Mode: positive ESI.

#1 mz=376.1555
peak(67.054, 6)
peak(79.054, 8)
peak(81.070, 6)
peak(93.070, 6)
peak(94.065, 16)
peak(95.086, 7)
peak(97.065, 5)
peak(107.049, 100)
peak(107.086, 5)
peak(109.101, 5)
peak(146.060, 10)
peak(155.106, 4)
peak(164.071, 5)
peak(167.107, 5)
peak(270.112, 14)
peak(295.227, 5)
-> Best ion formula, uncertain: C23H22NO4+. Another ion of the same compound would help confirm this. RT = 6.2 min.
Annotated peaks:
  67.054: C5H7+
  79.054: C6H7+
  81.070: C6H9+
  93.070: C7H9+
  94.065: C6H8N+
  95.086: C7H11+
  97.065: C6H9O+
  107.049: C7H7O+
  107.086: C8H11+
  109.101: C8H13+
  146.060: C9H8NO+
  155.106: C9H15O2+
  164.071: C9H10NO2+
  167.107: C10H15O2+
  270.112: C16H16NO3+ (C7H6O lost)

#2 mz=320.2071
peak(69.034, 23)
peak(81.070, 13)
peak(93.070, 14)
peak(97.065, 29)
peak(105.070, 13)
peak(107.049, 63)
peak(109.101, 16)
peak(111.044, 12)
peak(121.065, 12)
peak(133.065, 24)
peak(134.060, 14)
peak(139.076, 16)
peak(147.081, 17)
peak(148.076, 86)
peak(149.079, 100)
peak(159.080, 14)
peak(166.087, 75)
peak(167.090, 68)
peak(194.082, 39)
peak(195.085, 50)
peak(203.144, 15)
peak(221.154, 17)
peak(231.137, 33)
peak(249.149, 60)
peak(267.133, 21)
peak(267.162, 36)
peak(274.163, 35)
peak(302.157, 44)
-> By mass alone: 111.044 C6H7O2+, 109.101 C8H13+, 107.049 C7H7O+, 105.070 C8H9+, 97.065 C6H9O+, 93.070 C7H9+, 81.070 C6H9+, 69.034 C4H5O+. RT = 4.9 min

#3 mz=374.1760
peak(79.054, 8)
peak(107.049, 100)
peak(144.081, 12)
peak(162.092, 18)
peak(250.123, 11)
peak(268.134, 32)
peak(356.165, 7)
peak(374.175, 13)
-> Best ion formula, uncertain: C24H24NO3+. RT = 6.9 min.
Annotated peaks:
  79.054: C6H7+
  107.049: C7H7O+
  144.081: C10H10N+
  162.092: C10H12NO+
  250.123: C17H16NO+ (C7H8O2 lost)
  268.134: C17H18NO2+ (C7H6O lost)
  356.165: C24H22NO2+ (H2O lost)
  374.175: precursor

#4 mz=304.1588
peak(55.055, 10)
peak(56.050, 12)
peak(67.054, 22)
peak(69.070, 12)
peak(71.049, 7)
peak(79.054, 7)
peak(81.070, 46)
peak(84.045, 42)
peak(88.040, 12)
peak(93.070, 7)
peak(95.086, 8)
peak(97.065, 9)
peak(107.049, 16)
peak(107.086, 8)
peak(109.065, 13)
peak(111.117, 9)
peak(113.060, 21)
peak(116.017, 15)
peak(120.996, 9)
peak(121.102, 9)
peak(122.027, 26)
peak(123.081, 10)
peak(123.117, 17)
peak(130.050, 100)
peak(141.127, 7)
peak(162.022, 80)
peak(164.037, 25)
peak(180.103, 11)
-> Best ion formula, uncertain: C14H26NO4S+. RT = 4.9 min.
Ranked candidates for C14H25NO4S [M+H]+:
  13% CCCCCC(O)C=CCSCC(NC(C)=O)C(=O)O (in silico)
  87% none of these
Annotated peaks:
  55.055: C4H7+
  56.050: C3H6N+
  67.054: C5H7+
  69.070: C5H9+
  71.049: C4H7O+
  79.054: C6H7+
  81.070: C6H9+
  84.045: C4H6NO+
  88.040: C3H6NO2+
  93.070: C7H9+
  95.086: C7H11+
  97.065: C6H9O+
  107.049: C7H7O+ (C7H19NO3S lost)
  107.086: C8H11+ (C6H15NO4S lost)
  109.065: C7H9O+ (C7H17NO3S lost)
  111.117: C8H15+ (C6H11NO4S lost)
  113.060: C6H9O2+ (C8H17NO2S lost)
  116.017: C4H6NOS+ (C10H20O3 lost)
  120.996: C3H5O3S+ (C11H21NO lost)
  121.102: C9H13+ (C5H13NO4S lost)
  122.027: C3H8NO2S+ (C11H18O2 lost)
  123.081: C8H11O+ (C6H15NO3S lost)
  123.117: C9H15+ (C5H11NO4S lost)
  130.050: C5H8NO3+ (C9H18OS lost)
  141.127: C9H17O+ (C5H9NO3S lost)
  162.022: C5H8NO3S+ (C9H18O lost)
  164.037: C5H10NO3S+ (C9H16O lost)
  180.103: C10H14NO2+ (C4H12O2S lost)

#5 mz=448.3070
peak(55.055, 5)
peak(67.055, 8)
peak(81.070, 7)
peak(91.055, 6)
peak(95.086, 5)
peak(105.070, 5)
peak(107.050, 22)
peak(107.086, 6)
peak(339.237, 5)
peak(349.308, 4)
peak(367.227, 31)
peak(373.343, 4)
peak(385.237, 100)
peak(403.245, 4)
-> Ion C26H42NO5+, likely [M+NH4]+ of C26H38O5; structure open. RT = 6.9 min.
Ranked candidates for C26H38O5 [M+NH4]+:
  26% CCOC(=O)CCC(C)C1CCC2C3C(=O)CC4CC(=O)CCC4(C)C3CC(=O)C12C
  4% CCOC(=O)CCC(C)C1CCC2C3CC(=O)C4CC(=O)CCC4(C)C3CC(=O)C12C (in silico)
  70% none of these
Annotated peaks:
  55.055: C4H7+
  67.055: C5H7+
  81.070: C6H9+
  91.055: C7H7+
  95.086: C7H11+
  105.070: C8H9+
  107.050: C7H7O+
  107.086: C8H11+
  367.227: C24H31O3+ (C2H11NO2 lost)
  385.237: C24H33O4+ (C2H9NO lost)

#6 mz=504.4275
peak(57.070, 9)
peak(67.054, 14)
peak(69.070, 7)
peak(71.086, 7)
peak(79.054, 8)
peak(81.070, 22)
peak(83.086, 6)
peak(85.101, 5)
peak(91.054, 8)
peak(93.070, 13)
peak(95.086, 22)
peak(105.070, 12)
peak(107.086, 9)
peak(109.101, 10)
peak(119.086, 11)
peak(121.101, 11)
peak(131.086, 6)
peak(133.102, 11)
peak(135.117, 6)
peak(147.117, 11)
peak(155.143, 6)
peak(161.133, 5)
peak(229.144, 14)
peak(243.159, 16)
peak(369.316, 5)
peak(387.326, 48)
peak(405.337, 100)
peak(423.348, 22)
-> Candidate ion formulas, none certain: C28H58NO6+ (100% of fragment height). Top candidate: [M+NH4]+ of C28H54O6. If C28H58NO6+: fragments: 423.348 C26H47O4+, 405.337 C26H45O3+, 387.326 C26H43O2+, 243.159 C13H23O4+, 229.144 C12H21O4+, 161.133 C12H17+, 155.143 C10H19O+, 147.117 C11H15+, 135.117 C10H15+, 133.102 C10H13+, 131.086 C10H11+, 121.101 C9H13+, 119.086 C9H11+, 109.101 C8H13+, 107.086 C8H11+, 105.070 C8H9+, 95.086 C7H11+, 93.070 C7H9+, 91.054 C7H7+, 85.101 C6H13+, 83.086 C6H11+, 81.070 C6H9+, 79.054 C6H7+, 71.086 C5H11+, 69.070 C5H9+, 67.054 C5H7+, 57.070 C4H9+. RT = 7.0 min

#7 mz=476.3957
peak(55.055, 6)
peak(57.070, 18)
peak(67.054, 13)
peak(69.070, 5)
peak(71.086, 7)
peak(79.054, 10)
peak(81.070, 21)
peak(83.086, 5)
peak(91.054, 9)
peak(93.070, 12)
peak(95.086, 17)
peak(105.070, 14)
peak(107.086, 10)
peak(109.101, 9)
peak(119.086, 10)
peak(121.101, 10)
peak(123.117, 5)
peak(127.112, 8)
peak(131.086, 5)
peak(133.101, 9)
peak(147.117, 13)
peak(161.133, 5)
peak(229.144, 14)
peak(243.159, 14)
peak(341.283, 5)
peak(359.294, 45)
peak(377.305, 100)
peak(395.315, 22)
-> Ion C26H54NO6+, likely [M+NH4]+ of C26H50O6; structure open. RT = 6.5 min.
Annotated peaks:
  55.055: C4H7+
  57.070: C4H9+
  67.054: C5H7+
  69.070: C5H9+
  71.086: C5H11+
  79.054: C6H7+
  81.070: C6H9+
  83.086: C6H11+
  91.054: C7H7+
  93.070: C7H9+
  95.086: C7H11+
  105.070: C8H9+
  107.086: C8H11+
  109.101: C8H13+
  119.086: C9H11+
  121.101: C9H13+
  123.117: C9H15+
  127.112: C8H15O+
  131.086: C10H11+
  133.101: C10H13+
  147.117: C11H15+
  161.133: C12H17+
  229.144: C12H21O4+
  243.159: C13H23O4+
  359.294: C24H39O2+ (C2H15NO4 lost)
  377.305: C24H41O3+ (C2H13NO3 lost)
  395.315: C24H43O4+ (C2H11NO2 lost)

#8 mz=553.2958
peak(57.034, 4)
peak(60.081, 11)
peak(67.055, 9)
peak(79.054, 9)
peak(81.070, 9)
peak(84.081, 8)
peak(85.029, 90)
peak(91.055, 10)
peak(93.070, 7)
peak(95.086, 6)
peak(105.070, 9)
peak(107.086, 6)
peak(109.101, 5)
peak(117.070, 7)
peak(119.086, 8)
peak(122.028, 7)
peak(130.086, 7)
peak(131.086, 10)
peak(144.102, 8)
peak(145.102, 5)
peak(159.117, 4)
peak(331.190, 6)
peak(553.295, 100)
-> Candidate ion formulas, none certain: C28H45N2O7S+ (100% of fragment height). By mass alone: 145.102 C11H13+, 144.102 C7H14NO2+, 131.086 C10H11+, 130.086 C6H12NO2+, 119.086 C9H11+, 117.070 C9H9+, 109.101 C8H13+, 107.086 C8H11+, 105.070 C8H9+, 95.086 C7H11+, 93.070 C7H9+, 91.055 C7H7+, 85.029 C4H5O2+, 84.081 C5H10N+, 81.070 C6H9+, 79.054 C6H7+, 67.055 C5H7+, 60.081 C3H10N+. RT = 5.7 min

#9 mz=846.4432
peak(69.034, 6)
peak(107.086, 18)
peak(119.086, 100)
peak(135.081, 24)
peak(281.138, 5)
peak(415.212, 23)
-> By mass alone: 135.081 C9H11O+, 119.086 C9H11+, 107.086 C8H11+, 69.034 C4H5O+. RT = 6.8 min

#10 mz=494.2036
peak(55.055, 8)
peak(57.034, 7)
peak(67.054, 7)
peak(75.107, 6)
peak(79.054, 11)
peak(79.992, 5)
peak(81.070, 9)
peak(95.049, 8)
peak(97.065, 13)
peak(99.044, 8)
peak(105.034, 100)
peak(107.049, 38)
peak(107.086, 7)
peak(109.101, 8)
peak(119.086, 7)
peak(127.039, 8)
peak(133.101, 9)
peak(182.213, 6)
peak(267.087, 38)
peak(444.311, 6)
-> Best ion formula, uncertain: C24H32NO10+. RT = 5.6 min.
Annotated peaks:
  55.055: C4H7+
  57.034: C3H5O+
  67.054: C5H7+
  79.054: C6H7+
  81.070: C6H9+
  95.049: C6H7O+
  97.065: C6H9O+
  99.044: C5H7O2+
  105.034: C7H5O+
  107.049: C7H7O+
  107.086: C8H11+
  109.101: C8H13+
  119.086: C9H11+
  127.039: C6H7O3+
  133.101: C10H13+
  267.087: C13H15O6+

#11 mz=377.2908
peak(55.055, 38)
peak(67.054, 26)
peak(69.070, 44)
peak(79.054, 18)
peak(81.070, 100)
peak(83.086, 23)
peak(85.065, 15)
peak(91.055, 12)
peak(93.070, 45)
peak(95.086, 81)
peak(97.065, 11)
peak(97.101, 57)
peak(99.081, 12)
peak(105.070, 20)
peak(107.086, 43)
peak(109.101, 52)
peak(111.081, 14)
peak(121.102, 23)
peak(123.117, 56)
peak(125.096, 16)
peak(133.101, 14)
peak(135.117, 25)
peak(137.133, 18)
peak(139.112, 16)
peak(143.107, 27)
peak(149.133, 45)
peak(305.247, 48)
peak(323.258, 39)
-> Ion C20H41O6+, likely [M+H]+ of C20H40O6; structure open. RT = 5.3 min.
Annotated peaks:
  55.055: C4H7+
  67.054: C5H7+
  69.070: C5H9+
  79.054: C6H7+
  81.070: C6H9+
  83.086: C6H11+
  85.065: C5H9O+
  91.055: C7H7+
  93.070: C7H9+
  95.086: C7H11+
  97.065: C6H9O+
  97.101: C7H13+
  99.081: C6H11O+
  105.070: C8H9+
  107.086: C8H11+
  109.101: C8H13+
  111.081: C7H11O+
  121.102: C9H13+
  123.117: C9H15+
  125.096: C8H13O+
  133.101: C10H13+
  135.117: C10H15+
  137.133: C10H17+
  139.112: C9H15O+
  143.107: C8H15O2+
  149.133: C11H17+
  305.247: C20H33O2+ (H8O4 lost)
  323.258: C20H35O3+ (3 H2O lost)

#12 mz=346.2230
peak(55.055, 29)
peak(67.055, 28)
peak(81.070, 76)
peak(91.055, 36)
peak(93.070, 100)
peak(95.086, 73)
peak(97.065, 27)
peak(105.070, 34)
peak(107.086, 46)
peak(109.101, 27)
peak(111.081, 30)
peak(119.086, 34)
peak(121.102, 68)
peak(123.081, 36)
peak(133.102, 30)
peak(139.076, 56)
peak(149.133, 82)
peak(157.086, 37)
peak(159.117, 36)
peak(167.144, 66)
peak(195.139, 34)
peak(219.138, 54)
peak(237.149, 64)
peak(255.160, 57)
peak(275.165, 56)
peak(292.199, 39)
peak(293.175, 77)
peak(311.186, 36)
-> Best ion formula, uncertain: C17H32NO6+. RT = 5.1 min.
Annotated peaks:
  55.055: C4H7+
  67.055: C5H7+
  81.070: C6H9+
  91.055: C7H7+
  93.070: C7H9+
  95.086: C7H11+
  97.065: C6H9O+
  105.070: C8H9+
  107.086: C8H11+
  109.101: C8H13+
  111.081: C7H11O+
  119.086: C9H11+
  121.102: C9H13+
  123.081: C8H11O+
  133.102: C10H13+
  139.076: C8H11O2+
  149.133: C11H17+ (C6H15NO6 lost)
  157.086: C8H13O3+ (C9H19NO3 lost)
  159.117: C12H15+ (C5H17NO6 lost)
  167.144: C11H19O+ (C6H13NO5 lost)
  195.139: C12H19O2+ (C5H13NO4 lost)
  219.138: C14H19O2+ (C3H13NO4 lost)
  237.149: C14H21O3+ (C3H11NO3 lost)
  255.160: C14H23O4+ (C3H9NO2 lost)
  275.165: C17H23O3+ (H9NO3 lost)
  293.175: C17H25O4+ (2 H2O + NH3 lost)
  311.186: C17H27O5+ (H2O + NH3 lost)

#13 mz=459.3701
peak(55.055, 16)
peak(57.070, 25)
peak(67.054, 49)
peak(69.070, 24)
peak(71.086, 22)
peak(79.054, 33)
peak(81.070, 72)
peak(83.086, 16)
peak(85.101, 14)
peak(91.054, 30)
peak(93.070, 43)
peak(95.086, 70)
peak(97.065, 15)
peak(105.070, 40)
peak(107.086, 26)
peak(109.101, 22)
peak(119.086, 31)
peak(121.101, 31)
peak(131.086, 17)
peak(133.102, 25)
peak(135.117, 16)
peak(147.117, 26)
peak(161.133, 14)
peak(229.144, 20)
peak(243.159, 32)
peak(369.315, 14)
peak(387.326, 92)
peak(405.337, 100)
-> A weak lead: FA 26:1;O4, C26H50O6, [M+H]+. RT = 7.0 min.
Annotated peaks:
  55.055: C4H7+
  57.070: C4H9+
  67.054: C5H7+
  69.070: C5H9+
  71.086: C5H11+
  79.054: C6H7+
  81.070: C6H9+
  83.086: C6H11+
  85.101: C6H13+
  91.054: C7H7+
  93.070: C7H9+
  95.086: C7H11+
  97.065: C6H9O+
  105.070: C8H9+
  107.086: C8H11+
  109.101: C8H13+
  119.086: C9H11+
  121.101: C9H13+
  131.086: C10H11+
  133.102: C10H13+
  135.117: C10H15+
  147.117: C11H15+
  161.133: C12H17+
  229.144: C12H21O4+
  243.159: C13H23O4+
  369.315: C26H41O+ (H10O5 lost)
  387.326: C26H43O2+ (H8O4 lost)
  405.337: C26H45O3+ (3 H2O lost)

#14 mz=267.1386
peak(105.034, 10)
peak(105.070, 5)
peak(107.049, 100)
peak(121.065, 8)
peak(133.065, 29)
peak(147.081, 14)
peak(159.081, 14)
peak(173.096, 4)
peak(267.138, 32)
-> Ion C18H19O2+, likely [M+H]+ of C18H18O2; structure open. RT = 4.9 min.
Ranked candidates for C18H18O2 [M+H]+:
  8% 4b,5,6,10b,11,12-hexahydrochrysene-2,8-diol, Oc1ccc2c(c1)CCC1c3ccc(O)cc3CCC21
  5% Oc1ccc2c(c1)CCC1(C2)Cc2ccc(O)cc2C1
  4% Oc1ccc2c(c1)CC1(CC2)Cc2ccc(O)cc2C1
  83% none of these
Annotated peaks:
  105.034: C7H5O+ (C11H14O lost)
  105.070: C8H9+ (C10H10O2 lost)
  107.049: C7H7O+ (C11H12O lost)
  121.065: C8H9O+ (C10H10O lost)
  133.065: C9H9O+ (C9H10O lost)
  147.081: C10H11O+ (C8H8O lost)
  159.081: C11H11O+ (C7H8O lost)
  173.096: C12H13O+ (C6H6O lost)
  267.138: precursor

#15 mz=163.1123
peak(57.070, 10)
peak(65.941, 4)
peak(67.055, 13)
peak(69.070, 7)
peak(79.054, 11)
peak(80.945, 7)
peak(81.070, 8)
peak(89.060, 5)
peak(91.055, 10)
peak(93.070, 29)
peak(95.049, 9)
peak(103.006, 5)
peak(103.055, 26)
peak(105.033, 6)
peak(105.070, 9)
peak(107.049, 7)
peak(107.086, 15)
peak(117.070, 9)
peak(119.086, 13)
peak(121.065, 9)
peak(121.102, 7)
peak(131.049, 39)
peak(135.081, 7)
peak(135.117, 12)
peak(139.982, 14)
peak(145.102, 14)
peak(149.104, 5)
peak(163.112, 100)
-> Composition C11H15O+; not identified further. RT = 4.9 min.
Ranked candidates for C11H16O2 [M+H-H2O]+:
  4% Dihydroactinidiolide, CC1(C)CCCC2(C)OC(=O)C=C12
  4% 3-hydroxy-3,7-dimethyl-2,3a,4,7a-tetrahydro-1H-inden-5-one, CC1=CC(=O)CC2C1CCC2(C)O
  3% CCC(O)C=CC=CC=CC(C)=O (in silico)
  89% none of these
Annotated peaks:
  57.070: C4H9+ (C7H6O lost)
  67.055: C5H7+ (C6H8O lost)
  69.070: C5H9+ (C6H6O lost)
  79.054: C6H7+ (C5H8O lost)
  81.070: C6H9+ (C5H6O lost)
  91.055: C7H7+ (C4H8O lost)
  93.070: C7H9+ (C4H6O lost)
  95.049: C6H7O+ (C5H8 lost)
  103.055: C8H7+ (C3H8O lost)
  105.033: C7H5O+ (C4H10 lost)
  105.070: C8H9+ (C3H6O lost)
  107.049: C7H7O+ (C4H8 lost)
  107.086: C8H11+ (C3H4O lost)
  117.070: C9H9+ (C2H6O lost)
  119.086: C9H11+ (C2H4O lost)
  121.065: C8H9O+ (C3H6 lost)
  121.102: C9H13+ (C2H2O lost)
  135.081: C9H11O+ (C2H4 lost)
  135.117: C10H15+ (CO lost)
  145.102: C11H13+ (H2O lost)
  163.112: precursor

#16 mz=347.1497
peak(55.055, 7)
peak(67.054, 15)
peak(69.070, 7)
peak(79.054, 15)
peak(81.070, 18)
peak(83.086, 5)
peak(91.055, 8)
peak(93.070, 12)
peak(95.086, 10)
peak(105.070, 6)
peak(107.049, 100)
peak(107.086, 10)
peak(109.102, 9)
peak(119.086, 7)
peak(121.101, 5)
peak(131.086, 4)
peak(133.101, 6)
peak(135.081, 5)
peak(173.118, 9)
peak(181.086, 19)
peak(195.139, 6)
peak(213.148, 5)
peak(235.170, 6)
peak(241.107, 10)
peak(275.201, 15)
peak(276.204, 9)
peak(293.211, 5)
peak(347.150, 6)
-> Best ion formula, uncertain: C19H23O6+. RT = 5.5 min.
Annotated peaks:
  55.055: C4H7+
  67.054: C5H7+
  69.070: C5H9+
  79.054: C6H7+
  81.070: C6H9+
  83.086: C6H11+
  91.055: C7H7+
  93.070: C7H9+
  95.086: C7H11+
  105.070: C8H9+
  107.049: C7H7O+
  107.086: C8H11+
  109.102: C8H13+
  119.086: C9H11+
  121.101: C9H13+
  131.086: C10H11+
  133.101: C10H13+
  135.081: C9H11O+
  173.118: C9H17O3+ (C10H6O3 lost)
  181.086: C10H13O3+ (C9H10O3 lost)
  195.139: C12H19O2+ (C7H4O4 lost)
  241.107: C12H17O5+ (C7H6O lost)
  347.150: precursor

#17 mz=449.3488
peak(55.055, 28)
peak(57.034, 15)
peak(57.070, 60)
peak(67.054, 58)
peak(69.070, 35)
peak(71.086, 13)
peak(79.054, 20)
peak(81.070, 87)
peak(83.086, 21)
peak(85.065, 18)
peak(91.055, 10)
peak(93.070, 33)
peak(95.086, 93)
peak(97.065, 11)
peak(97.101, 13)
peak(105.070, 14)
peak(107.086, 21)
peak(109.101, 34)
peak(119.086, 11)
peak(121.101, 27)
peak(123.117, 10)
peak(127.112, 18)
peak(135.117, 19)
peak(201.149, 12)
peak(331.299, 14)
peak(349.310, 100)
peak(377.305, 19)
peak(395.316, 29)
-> Best ion formula, uncertain: C24H49O7+. Another ion of the same compound would help confirm this. RT = 6.2 min.
Annotated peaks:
  55.055: C4H7+
  57.034: C3H5O+
  57.070: C4H9+
  67.054: C5H7+
  69.070: C5H9+
  71.086: C5H11+
  79.054: C6H7+
  81.070: C6H9+
  83.086: C6H11+
  85.065: C5H9O+
  91.055: C7H7+
  93.070: C7H9+
  95.086: C7H11+
  97.065: C6H9O+
  97.101: C7H13+
  105.070: C8H9+
  107.086: C8H11+
  109.101: C8H13+
  119.086: C9H11+
  121.101: C9H13+
  123.117: C9H15+
  127.112: C8H15O+
  135.117: C10H15+
  201.149: C11H21O3+
  349.310: C23H41O2+ (CH8O5 lost)
  377.305: C24H41O3+ (H8O4 lost)
  395.316: C24H43O4+ (3 H2O lost)

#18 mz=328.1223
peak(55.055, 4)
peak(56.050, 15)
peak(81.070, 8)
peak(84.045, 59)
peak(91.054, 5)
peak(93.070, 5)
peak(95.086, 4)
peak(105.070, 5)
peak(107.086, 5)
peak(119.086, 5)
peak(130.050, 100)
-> Ion C15H22NO5S+, likely [M+H]+ of C15H21NO5S; structure open. Likely class: Carboxylic acids and derivatives. RT = 5.4 min.
Annotated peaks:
  55.055: C4H7+
  56.050: C3H6N+
  81.070: C6H9+
  84.045: C4H6NO+
  91.054: C7H7+
  93.070: C7H9+
  95.086: C7H11+
  105.070: C8H9+
  107.086: C8H11+
  119.086: C9H11+
  130.050: C5H8NO3+ (C10H14O2S lost)

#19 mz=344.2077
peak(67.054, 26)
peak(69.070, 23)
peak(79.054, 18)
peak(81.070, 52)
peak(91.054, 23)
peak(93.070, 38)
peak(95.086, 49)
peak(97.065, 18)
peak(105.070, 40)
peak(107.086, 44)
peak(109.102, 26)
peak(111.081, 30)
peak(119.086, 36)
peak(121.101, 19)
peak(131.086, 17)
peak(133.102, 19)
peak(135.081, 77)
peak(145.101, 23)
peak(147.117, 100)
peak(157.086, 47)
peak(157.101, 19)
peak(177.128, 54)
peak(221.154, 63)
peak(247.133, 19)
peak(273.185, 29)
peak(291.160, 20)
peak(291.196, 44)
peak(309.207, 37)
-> Best ion formula, uncertain: C17H30NO6+. RT = 5.3 min.
Annotated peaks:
  67.054: C5H7+
  69.070: C5H9+
  79.054: C6H7+
  81.070: C6H9+
  91.054: C7H7+
  93.070: C7H9+
  95.086: C7H11+
  97.065: C6H9O+
  105.070: C8H9+
  107.086: C8H11+
  109.102: C8H13+
  111.081: C7H11O+
  119.086: C9H11+
  121.101: C9H13+
  131.086: C10H11+
  133.102: C10H13+
  135.081: C9H11O+
  145.101: C11H13+ (C6H17NO6 lost)
  147.117: C11H15+ (C6H15NO6 lost)
  157.086: C8H13O3+ (C9H17NO3 lost)
  157.101: C12H13+ (C5H17NO6 lost)
  177.128: C12H17O+ (C5H13NO5 lost)
  221.154: C14H21O2+ (C3H9NO4 lost)
  247.133: C15H19O3+ (C2H11NO3 lost)
  291.160: C17H23O4+ (2 H2O + NH3 lost)

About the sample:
Sample origin: Mus musculus
Instrument: Q Exactive
Study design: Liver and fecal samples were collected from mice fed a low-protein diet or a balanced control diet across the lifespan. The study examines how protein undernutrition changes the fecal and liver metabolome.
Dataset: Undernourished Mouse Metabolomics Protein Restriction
